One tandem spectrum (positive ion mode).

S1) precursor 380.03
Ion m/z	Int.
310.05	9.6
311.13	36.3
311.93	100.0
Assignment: Reads as inorganic or metal-containing ion. This scan alone may not settle the call. Estimated probability 0.78. It comes off at 841 s. CE 35.

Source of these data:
Source given for the study: Spinacia oleracea
Acquired on: LTQ-FT (Thermo Fisher Scientific)
Sample: tissue: leaf; organism: Spinacia oleracea; treatment: UV cut film; cultivar: Nihon
